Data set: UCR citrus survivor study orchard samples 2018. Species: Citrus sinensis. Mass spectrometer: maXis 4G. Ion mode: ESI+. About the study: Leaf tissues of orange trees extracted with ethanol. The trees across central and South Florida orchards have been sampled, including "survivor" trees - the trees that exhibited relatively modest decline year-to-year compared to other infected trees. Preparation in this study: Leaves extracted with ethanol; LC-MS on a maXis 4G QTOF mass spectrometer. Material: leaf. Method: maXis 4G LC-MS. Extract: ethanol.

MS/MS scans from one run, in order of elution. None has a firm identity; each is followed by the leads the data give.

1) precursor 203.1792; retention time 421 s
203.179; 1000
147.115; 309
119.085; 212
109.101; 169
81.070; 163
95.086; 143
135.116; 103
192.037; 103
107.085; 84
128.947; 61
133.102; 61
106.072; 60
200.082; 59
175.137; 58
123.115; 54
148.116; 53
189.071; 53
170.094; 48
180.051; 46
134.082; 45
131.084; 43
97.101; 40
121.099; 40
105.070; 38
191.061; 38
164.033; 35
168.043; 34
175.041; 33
Composition C15H23+; not identified further.

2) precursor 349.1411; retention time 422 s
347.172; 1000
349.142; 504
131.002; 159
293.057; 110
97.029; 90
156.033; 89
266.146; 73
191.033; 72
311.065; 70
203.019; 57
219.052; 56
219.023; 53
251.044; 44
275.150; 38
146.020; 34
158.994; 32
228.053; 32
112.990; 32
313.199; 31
Ion formula probably C20H22NaO4+. A better scan would help confirm this. Much of the strong signal is not assigned to this ion.

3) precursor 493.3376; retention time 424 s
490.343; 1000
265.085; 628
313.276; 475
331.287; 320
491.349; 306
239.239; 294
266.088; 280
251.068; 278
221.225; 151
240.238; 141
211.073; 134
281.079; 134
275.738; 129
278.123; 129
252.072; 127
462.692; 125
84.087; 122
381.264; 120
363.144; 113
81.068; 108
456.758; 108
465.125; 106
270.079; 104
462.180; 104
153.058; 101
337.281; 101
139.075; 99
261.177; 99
Ion formula probably C25H49O9+. Much of the strong signal is not assigned to this ion.

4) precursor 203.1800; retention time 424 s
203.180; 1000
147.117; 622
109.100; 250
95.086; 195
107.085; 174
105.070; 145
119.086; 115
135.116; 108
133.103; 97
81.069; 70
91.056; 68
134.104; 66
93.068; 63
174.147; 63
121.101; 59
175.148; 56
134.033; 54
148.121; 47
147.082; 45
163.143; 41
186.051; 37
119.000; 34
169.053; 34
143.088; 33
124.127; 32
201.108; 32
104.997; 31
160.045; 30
Likely formula C15H24O ([M+H-H2O]+, ion C15H23+). A better scan would help confirm this. Confidence 0.88.
Peaks:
  95.086 = C7H11+ loss of C8H12
  105.070 = C8H9+ loss of C7H14
  107.085 = C8H11+ loss of C7H12
  109.100 = C8H13+ loss of C7H10
  119.086 = C9H11+ loss of C6H12
  121.101 = C9H13+ loss of C6H10
  135.116 = C10H15+ loss of C5H8
  147.117 = C11H15+ loss of C4H8
  175.148 = C13H19+ loss of C2H4
  203.180 = precursor

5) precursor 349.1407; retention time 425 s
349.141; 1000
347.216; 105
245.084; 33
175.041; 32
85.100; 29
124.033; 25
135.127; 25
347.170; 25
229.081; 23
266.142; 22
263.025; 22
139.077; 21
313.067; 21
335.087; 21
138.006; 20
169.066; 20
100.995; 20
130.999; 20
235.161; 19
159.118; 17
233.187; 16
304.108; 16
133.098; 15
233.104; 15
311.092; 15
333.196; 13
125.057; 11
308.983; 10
Ion formula probably C20H22NaO4+. A better scan would help confirm this.

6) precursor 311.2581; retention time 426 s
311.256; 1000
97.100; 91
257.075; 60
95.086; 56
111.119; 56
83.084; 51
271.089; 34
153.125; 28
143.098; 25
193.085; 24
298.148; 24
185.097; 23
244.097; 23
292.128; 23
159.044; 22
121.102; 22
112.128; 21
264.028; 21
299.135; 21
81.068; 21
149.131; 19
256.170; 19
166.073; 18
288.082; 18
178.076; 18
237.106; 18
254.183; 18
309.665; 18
Ion formula probably C19H35O3+.

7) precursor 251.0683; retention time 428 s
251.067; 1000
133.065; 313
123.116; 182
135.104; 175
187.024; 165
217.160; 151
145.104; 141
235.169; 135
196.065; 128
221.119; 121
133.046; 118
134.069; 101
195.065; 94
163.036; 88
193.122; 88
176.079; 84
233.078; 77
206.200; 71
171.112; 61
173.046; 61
Losses from the precursor: SO3 to 171.112. Fragments with one fitting formula: 171.112 C8H15N2O2+.

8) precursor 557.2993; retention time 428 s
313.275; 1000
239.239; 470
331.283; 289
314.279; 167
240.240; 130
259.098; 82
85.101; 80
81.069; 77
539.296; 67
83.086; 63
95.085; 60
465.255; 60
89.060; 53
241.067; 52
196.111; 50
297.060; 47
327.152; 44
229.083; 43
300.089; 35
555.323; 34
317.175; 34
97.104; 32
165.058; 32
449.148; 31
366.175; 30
Ion formula probably C25H49O11S+. A better scan would help confirm this.

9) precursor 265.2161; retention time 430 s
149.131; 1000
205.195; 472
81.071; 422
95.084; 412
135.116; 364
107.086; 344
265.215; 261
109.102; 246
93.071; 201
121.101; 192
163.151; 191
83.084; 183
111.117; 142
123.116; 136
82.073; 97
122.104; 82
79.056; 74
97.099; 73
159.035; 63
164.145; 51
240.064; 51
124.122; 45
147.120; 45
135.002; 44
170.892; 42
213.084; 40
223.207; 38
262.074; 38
Ion formula probably C17H29O2+. A better scan would help confirm this. Confidence 0.88.
Structure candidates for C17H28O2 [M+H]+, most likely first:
  3,7,11-Trimethyl-2,6,10-dodecatrienyl acetate, CC(=O)OCC=C(C)CCC=C(C)CCC=C(C)C 0.27
  none of these 0.73
Peaks:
  81.071 = C6H9+ loss of C11H20O2
  107.086 = C8H11+ loss of C9H18O2
  109.102 = C8H13+ loss of C9H16O2
  111.117 = C8H15+ loss of C9H14O2
  121.101 = C9H13+ loss of C8H16O2
  123.116 = C9H15+ loss of C8H14O2
  135.116 = C10H15+ loss of C7H14O2
  149.131 = C11H17+ loss of C6H12O2
  205.195 = C15H25+ loss of C2H4O2
  265.215 = precursor

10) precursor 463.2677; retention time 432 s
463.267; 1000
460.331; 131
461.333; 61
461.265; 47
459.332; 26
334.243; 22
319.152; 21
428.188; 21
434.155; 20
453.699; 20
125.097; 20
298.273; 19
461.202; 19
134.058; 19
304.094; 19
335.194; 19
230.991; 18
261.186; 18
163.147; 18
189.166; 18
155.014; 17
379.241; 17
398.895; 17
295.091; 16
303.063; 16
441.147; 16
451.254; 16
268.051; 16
Ion formula probably C24H40NaO7+. A better scan would help confirm this.

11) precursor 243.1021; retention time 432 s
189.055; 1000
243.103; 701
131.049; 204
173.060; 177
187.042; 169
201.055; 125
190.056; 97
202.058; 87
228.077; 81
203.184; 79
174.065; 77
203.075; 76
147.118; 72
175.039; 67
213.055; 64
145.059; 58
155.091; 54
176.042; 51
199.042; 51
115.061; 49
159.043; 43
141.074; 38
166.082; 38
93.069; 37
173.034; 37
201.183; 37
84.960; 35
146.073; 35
Losses from the precursor: C3H6 to 201.055. Tentative formulas, best first: C15H15O3+ (41% of fragment height). Under C15H15O3+: fragment formulas: 213.055 C13H9O3+, 201.055 C12H9O3+, 189.055 C11H9O3+, 175.039 C10H7O3+, 173.060 C11H9O2+, 159.043 C10H7O2+, 131.049 C9H7O+. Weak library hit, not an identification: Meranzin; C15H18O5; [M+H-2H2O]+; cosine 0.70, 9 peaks.

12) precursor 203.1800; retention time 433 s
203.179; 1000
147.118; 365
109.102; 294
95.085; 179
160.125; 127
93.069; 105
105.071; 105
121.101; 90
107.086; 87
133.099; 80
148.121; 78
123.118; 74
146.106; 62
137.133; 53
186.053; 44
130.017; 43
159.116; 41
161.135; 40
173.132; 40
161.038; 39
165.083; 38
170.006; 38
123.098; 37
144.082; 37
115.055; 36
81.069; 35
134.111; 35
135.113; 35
Composition C15H23+; not identified further. A better scan would help confirm this.

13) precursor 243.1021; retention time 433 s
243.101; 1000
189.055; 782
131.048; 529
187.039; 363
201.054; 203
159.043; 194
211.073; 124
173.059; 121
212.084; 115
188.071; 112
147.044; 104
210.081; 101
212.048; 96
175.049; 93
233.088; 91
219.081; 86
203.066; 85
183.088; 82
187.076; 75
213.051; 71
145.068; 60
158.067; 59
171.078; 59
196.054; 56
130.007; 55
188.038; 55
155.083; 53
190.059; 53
Likely formula C15H14O3 ([M+H]+, ion C15H15O3+). Confidence 0.76.
Structure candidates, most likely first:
  Meranzin, COc1ccc2ccc(=O)oc2c1CC(O)C(C)(C)O as [M+H-2H2O]+ 0.14
  Micromarin F, COc1ccc2ccc(=O)oc2c1CC=C(C)CO as [M+H-H2O]+ 0.07
  Auraptenol, C=C(C)C(O)Cc1c(OC)ccc2ccc(=O)oc12 as [M+H-H2O]+ 0.05
  none of these 0.74
Peaks:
  147.044 = C9H7O2+ loss of C6H8O
  159.043 = C10H7O2+ loss of C5H8O
  173.059 = C11H9O2+ loss of C4H6O
  187.039 = C11H7O3+ loss of C4H8
  189.055 = C11H9O3+ loss of C4H6
  201.054 = C12H9O3+ loss of C3H6
  212.084 = C14H12O2+•
  243.101 = precursor

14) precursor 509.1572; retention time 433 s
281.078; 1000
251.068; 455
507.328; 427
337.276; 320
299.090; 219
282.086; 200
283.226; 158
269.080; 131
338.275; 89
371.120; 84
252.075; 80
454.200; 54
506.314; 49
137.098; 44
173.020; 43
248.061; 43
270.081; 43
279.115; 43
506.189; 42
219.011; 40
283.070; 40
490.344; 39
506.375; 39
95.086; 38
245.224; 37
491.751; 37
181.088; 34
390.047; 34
Likely formula C29H26O7 ([M+Na]+, ion C29H26NaO7+). A better scan would help confirm this. Confidence 0.85.
Peaks:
  173.020 = C8H6NaO3+
  251.068 = C14H12NaO3+
  269.080 = C16H13O4+
  281.078 = C15H14NaO4+
  282.086 = C15H15NaO4+•
  299.090 = C17H15O5+

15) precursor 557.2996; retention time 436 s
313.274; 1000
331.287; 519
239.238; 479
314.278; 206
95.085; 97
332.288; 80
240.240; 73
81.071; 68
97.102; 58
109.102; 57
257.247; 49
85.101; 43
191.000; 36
Composition C25H49O11S+; not identified further. A better scan would help confirm this.

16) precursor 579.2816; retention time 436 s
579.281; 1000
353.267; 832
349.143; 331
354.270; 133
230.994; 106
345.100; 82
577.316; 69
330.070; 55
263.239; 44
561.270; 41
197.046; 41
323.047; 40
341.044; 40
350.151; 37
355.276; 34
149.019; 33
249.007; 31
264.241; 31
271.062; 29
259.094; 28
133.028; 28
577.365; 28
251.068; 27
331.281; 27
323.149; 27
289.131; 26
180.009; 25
A weak lead: SQMG 16:0, C25H48O11S, [M+Na]+. A better scan would help confirm this. Confidence 0.69.
Peaks:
  230.994 = C6H8NaO6S+
  561.270 = C25H46NaO10S+ loss of H2O
  579.281 = precursor

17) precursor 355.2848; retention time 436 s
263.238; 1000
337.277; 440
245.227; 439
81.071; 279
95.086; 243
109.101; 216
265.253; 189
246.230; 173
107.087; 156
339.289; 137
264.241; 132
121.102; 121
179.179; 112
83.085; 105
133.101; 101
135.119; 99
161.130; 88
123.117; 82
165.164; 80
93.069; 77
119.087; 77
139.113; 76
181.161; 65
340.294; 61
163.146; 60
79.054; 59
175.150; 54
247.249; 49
Composition C21H39O4+; not identified further.

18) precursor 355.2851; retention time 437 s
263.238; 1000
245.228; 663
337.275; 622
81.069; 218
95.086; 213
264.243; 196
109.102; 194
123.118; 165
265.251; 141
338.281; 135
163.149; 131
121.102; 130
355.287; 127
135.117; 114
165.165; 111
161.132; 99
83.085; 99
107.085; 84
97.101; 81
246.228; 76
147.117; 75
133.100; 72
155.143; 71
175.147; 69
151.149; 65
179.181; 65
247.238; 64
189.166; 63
Composition C21H39O4+; not identified further. A better scan would help confirm this.

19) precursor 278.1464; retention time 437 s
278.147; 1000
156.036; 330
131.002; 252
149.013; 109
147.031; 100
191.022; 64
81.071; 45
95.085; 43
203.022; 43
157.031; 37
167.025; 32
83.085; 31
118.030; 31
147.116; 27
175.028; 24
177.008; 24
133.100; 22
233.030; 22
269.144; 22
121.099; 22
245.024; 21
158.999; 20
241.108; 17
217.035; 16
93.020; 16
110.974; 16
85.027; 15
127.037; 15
Fragments with one fitting formula: 95.085 C7H11+, 83.085 C6H11+.
